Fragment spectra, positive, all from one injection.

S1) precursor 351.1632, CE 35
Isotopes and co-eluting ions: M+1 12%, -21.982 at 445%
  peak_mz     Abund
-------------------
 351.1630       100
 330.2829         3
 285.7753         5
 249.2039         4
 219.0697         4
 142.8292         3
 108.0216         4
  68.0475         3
Composition C14H24N4NaO5+; not identified further. Another ion of the same compound would help confirm this. Elutes at 4.8 min.

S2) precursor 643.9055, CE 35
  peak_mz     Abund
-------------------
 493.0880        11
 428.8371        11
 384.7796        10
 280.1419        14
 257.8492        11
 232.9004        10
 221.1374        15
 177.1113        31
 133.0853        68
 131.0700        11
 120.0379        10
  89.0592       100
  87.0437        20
No confident match or formula. The spectrum may be mixed. Elutes at 4.9 min.

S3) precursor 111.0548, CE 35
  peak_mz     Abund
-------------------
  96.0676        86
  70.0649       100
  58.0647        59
Tentative composition C5H7N2O+. The spectrum may be mixed. Elutes at 5.0 min.

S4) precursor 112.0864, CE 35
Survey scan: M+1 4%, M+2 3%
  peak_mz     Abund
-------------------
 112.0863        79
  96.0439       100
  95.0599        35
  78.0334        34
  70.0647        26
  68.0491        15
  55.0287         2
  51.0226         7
Composition C5H10N3+; not identified further. Possibly formed in the source. Elutes at 4.9 min.

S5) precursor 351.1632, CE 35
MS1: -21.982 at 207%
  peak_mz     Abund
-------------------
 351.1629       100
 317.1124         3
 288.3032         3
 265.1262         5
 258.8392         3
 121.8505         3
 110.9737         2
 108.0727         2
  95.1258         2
Composition C14H24N4NaO5+; not identified further. Another ion of the same compound would help confirm this. Elutes at 4.9 min.

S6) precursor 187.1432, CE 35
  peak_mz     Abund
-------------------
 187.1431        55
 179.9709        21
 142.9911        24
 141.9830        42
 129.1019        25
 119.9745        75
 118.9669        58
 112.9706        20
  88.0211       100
Tentative composition C9H19N2O2+. A better scan would help confirm this. Some main peaks are unassigned, so the spectrum may be mixed. Elutes at 4.9 min.

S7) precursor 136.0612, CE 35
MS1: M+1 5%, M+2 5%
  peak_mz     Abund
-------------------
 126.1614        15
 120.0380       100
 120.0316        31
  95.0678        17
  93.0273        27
Composition C5H6N5+; not identified further. A better scan would help confirm this. Some main peaks are unassigned, so the spectrum may be mixed. Elutes at 4.9 min.

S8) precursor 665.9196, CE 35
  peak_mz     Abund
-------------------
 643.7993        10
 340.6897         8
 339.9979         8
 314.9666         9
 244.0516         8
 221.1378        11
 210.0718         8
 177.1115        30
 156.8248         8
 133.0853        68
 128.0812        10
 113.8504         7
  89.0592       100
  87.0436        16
Not annotated. The spectrum may be mixed. Elutes at 4.9 min.

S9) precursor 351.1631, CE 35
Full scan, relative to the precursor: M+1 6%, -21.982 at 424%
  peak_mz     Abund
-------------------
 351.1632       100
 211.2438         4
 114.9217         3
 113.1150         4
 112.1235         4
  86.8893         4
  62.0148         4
Composition C14H24N4NaO5+; not identified further. Another ion of the same compound would help confirm this. Elutes at 4.9 min.

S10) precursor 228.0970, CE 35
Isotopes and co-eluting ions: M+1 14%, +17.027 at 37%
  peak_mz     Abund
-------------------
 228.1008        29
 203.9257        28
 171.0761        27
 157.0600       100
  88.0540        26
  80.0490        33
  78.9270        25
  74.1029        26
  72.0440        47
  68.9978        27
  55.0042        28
Tentative composition C9H14N3O4+. Estimated probability 0.73. Elutes at 4.9 min.
Candidates for C9H13N3O4 [M+H]+, with the chance of each: CCNC(=O)C1C(=O)N(C)C(=O)N(C)C1=O: 0.12 | other: 0.88
Assigned peaks: 72.0440: C3H6NO+ | 80.0490: C5H6N+ | 157.0600: C6H9N2O3+ (loss of C3H5NO) | 171.0761: C7H11N2O3+ (loss of C2H3NO)

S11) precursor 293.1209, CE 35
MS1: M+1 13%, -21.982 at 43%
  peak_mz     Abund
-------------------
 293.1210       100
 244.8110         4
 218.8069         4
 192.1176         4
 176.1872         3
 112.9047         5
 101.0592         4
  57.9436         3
Tentative composition C11H18N4NaO4+. A better scan would help confirm this. Elutes at 4.8 min.

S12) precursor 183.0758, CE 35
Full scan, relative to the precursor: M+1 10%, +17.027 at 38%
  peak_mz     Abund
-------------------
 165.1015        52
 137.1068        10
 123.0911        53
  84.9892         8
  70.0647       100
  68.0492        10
Likely formula C8H10N2O3 ([M+H]+, ion C8H11N2O3+). Estimated probability 0.82. Elutes at 4.8 min.
Candidates for C8H10N2O3 [M+H]+, with the chance of each: 2-[(2S)-pyrrolidin-2-yl]-1,3-oxazole-4-carboxylic acid, O=C(O)c1coc(C2CCCN2)n1: 0.25 | other: 0.75
Assigned peaks: 68.0492: C4H6N+ | 70.0647: C4H8N+

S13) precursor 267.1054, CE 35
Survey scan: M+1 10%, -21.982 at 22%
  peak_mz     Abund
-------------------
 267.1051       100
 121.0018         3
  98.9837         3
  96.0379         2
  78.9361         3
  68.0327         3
Tentative composition C9H16N4NaO4+. Another ion of the same compound would help confirm this. Elutes at 4.9 min.

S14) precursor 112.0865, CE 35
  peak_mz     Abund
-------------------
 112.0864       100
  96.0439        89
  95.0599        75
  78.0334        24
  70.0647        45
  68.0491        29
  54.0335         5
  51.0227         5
Composition C5H10N3+; not identified further. Possibly formed in the source. Estimated probability 1.00. Elutes at 4.9 min.
Assigned peaks: 51.0227: C4H3+ (loss of CH7N3) | 54.0335: C3H4N+ (loss of C2H6N2) | 68.0491: C4H6N+ (loss of CH4N2) | 70.0647: C4H8N+ (loss of CH2N2) | 95.0599: C5H7N2+ (loss of NH3) | 112.0864: C5H10N3+ precursor

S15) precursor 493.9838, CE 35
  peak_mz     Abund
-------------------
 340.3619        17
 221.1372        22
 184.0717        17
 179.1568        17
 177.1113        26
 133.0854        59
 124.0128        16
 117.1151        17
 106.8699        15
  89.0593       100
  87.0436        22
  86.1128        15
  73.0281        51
Not annotated. The spectrum may be mixed. Elutes at 4.9 min.

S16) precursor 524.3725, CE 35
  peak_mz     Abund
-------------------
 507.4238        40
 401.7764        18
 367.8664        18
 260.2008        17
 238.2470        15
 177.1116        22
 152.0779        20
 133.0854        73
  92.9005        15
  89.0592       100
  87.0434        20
Unassigned. The spectrum may be mixed. Elutes at 4.9 min.

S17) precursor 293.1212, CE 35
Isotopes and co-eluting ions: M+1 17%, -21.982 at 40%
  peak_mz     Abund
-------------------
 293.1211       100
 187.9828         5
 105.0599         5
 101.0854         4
Tentative composition C11H18N4NaO4+. A better scan would help confirm this. Elutes at 4.9 min.

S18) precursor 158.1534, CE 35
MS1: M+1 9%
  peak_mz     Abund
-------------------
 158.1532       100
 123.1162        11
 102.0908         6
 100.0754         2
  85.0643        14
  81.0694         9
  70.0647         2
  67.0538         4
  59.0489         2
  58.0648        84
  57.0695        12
[M+H]+ of C9H19NO, probably 2,2,6,6-Tetramethyl-4-piperidinol, CC1(C)CC(O)CC(C)(C)N1. Estimated probability 0.76. Elutes at 4.9 min.
Candidates for C9H19NO [M+H]+, with the chance of each: 2,2,6,6-Tetramethyl-4-piperidinol, CC1(C)CC(O)CC(C)(C)N1: 0.76 | other: 0.24
Assigned peaks: 57.0695: C4H9+ | 58.0648: C3H8N+ | 67.0538: C5H7+ (loss of C4H13NO) | 81.0694: C6H9+ (loss of C3H11NO) | 85.0643: C5H9O+ (loss of C4H11N) | 102.0908: C5H12NO+ (loss of C4H8) | 123.1162: C9H15+ (loss of H2O + NH3) | 158.1532: C9H20NO+ precursor

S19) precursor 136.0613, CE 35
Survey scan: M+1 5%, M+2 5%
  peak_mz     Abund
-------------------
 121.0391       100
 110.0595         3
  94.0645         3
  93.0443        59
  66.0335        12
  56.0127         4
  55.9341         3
Composition C5H6N5+; not identified further. Elutes at 4.8 min.

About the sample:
Organism: Homo sapiens
MS platform: Obitrap ID-X Tribrid
Clinical group: deceased body donor
Material: tibial bone
Time: 2-10 days (fresh, pre-placement)
Decomposition stage: Fresh
Method: HILIC, positive ESI, metabolomics
Study: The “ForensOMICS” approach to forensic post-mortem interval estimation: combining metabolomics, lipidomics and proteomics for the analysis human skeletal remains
